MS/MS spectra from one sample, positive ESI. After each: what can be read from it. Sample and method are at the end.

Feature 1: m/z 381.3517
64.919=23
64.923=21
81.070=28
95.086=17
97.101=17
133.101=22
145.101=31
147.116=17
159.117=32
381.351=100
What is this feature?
Ion formula probably C28H45+. (p = 0.67). RT = 1539 s

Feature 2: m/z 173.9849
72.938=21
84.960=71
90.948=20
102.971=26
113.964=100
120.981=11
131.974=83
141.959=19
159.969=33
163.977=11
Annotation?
Reads as inorganic or metal-containing ion. (p = 0.80). RT = 1533 s

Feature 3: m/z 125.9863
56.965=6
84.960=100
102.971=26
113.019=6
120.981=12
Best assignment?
Likely calcium adduct ion: CaC3H4NO2+. (p = 0.65). RT = 1540 s

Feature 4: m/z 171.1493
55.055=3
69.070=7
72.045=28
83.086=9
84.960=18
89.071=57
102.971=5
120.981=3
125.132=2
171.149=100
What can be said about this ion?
Tentatively 3-Cyclohexyl-1,1-dimethylurea, CN(C)C(=O)NC1CCCCC1 (C9H18N2O, [M+H]+). (p = 0.62). RT = 1546 s.
Candidates for C9H18N2O [M+H]+, with the chance of each: 3-Cyclohexyl-1,1-dimethylurea, CN(C)C(=O)NC1CCCCC1, p=62%; not listed, p=38%

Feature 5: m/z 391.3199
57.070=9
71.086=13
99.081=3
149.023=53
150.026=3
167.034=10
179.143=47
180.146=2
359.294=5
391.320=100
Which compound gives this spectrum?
Neutral losses: CH4O to 359.294. Fragments: 179.143 C12H19O+, 99.081 C6H11O+, 71.086 C5H11+, 57.070 C4H9+. Ion formula probably C25H43O3+. (p = 0.72). RT = 1536 s.
Candidates for C25H42O3 [M+H]+, with the chance of each: CCCCCc1oc(C=CCCCCCCCCCCC(=O)OC)c(C)c1C (in silico), p=21%; not listed, p=79%

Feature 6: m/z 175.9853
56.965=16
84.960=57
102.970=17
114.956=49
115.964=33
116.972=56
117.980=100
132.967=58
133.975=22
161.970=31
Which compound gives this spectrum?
Reads as inorganic or metal-containing ion. (p = 0.80). RT = 1539 s

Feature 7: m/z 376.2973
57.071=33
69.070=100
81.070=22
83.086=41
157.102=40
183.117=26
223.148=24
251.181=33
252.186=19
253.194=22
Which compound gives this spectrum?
Tentatively the lipid FA 22:1 amide (C22H43NO, [M+K]+). This ion alone may not settle the call. (p = 0.89). RT = 1550 s

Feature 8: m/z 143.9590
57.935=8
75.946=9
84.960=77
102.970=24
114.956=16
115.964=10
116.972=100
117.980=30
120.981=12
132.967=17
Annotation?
Reads as inorganic or metal-containing ion. (p = 0.80). RT = 1532 s

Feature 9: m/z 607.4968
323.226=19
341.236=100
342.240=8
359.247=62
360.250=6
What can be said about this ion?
Tentative formulas, best first: C36H68N2O3P+ (75% of fragment height). RT = 1541 s

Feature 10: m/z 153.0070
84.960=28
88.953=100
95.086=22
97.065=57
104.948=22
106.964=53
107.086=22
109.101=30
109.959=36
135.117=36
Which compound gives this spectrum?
No annotation. RT = 1531 s

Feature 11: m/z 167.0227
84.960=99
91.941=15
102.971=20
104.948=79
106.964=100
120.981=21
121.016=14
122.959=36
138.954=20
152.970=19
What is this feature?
Reads as inorganic or metal-containing ion. (p = 0.80). RT = 1534 s

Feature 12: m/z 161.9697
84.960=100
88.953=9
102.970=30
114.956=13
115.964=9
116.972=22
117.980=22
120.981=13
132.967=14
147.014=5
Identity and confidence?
Reads as inorganic or metal-containing ion. (p = 0.80). RT = 1547 s

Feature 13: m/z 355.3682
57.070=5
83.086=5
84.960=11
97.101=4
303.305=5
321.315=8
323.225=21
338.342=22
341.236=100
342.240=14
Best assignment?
Neutral losses: NH3 to 338.342. Ion formula probably C22H47N2O+. Much of the strong signal is not assigned to this ion. RT = 1548 s

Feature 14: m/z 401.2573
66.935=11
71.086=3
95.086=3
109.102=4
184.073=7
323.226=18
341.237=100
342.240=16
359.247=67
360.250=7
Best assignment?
Neutral losses: C2H2O to 359.247, C2H4O2 to 341.237. RT = 1541 s

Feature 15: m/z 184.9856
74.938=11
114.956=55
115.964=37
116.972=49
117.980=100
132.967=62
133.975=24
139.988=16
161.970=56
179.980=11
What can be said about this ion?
Reads as inorganic or metal-containing ion. (p = 0.80). RT = 1534 s

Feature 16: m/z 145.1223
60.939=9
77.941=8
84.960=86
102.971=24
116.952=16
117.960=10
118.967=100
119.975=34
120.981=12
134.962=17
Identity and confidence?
Ion C8H17O2+, likely [M+H]+ of C8H16O2; structure open. Much of the strong signal is not assigned to this ion. RT = 1534 s

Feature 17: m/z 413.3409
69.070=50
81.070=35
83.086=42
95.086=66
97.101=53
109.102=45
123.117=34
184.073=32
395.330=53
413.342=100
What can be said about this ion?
Fragments with one fitting formula: 109.102 C8H13+, 97.101 C7H13+, 95.086 C7H11+, 83.086 C6H11+, 69.070 C5H9+. RT = 1535 s

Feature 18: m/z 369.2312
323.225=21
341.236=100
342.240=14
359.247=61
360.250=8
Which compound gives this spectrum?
Neutral losses: CO to 341.236, CH2O2 to 323.225. RT = 1545 s

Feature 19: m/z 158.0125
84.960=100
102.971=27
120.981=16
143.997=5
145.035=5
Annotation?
Likely calcium adduct ion: CaC4H8NO3+. (p = 0.67). RT = 1532 s

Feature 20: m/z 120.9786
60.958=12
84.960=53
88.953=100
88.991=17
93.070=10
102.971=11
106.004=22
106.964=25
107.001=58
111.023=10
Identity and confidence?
Likely nickel adduct ion: NiC2H7O2+. (p = 0.67). RT = 1553 s

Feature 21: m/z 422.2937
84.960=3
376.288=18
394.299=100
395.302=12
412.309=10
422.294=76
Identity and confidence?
Neutral losses: CO to 394.299, CH2O2 to 376.288. Tentative formulas, best first: C21H44NO5S+ (59% of fragment height). Top candidate: [M+H]+ of C21H43NO5S. RT = 1548 s

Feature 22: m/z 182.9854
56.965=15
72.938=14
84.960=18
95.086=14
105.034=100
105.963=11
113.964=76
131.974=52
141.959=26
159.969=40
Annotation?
Reads as inorganic or metal-containing ion. (p = 0.80). RT = 1545 s

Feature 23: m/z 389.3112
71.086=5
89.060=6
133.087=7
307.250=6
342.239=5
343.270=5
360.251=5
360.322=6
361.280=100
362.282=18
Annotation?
Neutral losses: C2H4 to 361.280. Fragments with one fitting formula: 133.087 C6H13O3+, 89.060 C4H9O2+. RT = 1542 s

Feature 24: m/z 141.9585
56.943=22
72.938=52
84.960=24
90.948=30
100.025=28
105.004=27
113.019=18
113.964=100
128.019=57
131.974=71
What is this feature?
Likely iron adduct ion: FeC3H4NO2+. (p = 0.93). RT = 1553 s

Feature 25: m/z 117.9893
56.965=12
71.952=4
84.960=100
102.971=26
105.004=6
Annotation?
Reads as inorganic or metal-containing ion. (p = 0.80). RT = 1537 s

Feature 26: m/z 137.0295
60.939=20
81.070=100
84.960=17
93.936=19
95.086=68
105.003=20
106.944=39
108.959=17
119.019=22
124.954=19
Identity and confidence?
Neutral losses: H2O to 119.019, CH4O to 105.003. RT = 1531 s

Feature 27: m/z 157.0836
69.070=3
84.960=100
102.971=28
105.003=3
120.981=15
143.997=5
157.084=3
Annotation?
Ion formula C6H14NaO3+; adduct and structure open. This ion alone may not settle the call. Much of the strong signal is not assigned to this ion. RT = 1534 s

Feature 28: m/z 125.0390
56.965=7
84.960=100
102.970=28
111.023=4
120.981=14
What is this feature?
Reads as inorganic or metal-containing ion. (p = 0.80). RT = 1536 s

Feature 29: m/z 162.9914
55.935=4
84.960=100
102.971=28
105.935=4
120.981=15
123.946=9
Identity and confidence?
Reads as inorganic or metal-containing ion. (p = 0.80). RT = 1551 s

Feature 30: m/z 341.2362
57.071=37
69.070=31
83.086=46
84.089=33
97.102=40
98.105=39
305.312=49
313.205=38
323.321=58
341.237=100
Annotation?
Neutral losses: C2H4 to 313.205. Fragments with one fitting formula: 97.102 C7H13+, 83.086 C6H11+, 69.070 C5H9+, 57.071 C4H9+. RT = 1549 s

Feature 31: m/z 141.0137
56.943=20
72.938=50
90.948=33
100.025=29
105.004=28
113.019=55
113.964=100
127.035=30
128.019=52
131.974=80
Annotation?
Reads as inorganic or metal-containing ion. (p = 0.80). RT = 1531 s

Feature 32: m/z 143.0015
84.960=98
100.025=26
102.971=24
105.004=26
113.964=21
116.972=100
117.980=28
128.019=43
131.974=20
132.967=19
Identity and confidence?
Reads as inorganic or metal-containing ion. (p = 0.80). RT = 1537 s

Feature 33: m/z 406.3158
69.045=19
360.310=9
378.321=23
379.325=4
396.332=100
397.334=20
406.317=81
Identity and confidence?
Neutral losses: CO to 378.321. Fragments with one fitting formula: 69.045 C3H5N2+. RT = 1550 s

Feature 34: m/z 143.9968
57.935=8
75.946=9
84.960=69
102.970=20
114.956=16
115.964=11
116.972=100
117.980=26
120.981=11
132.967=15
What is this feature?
Reads as inorganic or metal-containing ion. (p = 0.80). RT = 1536 s

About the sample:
Source: Pavona decussata
Mass spectrometer: ThermoTM Q-ExactiveTM mass spectrometer
Preparation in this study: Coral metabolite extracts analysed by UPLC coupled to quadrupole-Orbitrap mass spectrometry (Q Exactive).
Material: coral
Study: Metabolomics of thermal stress-induced coral blenching
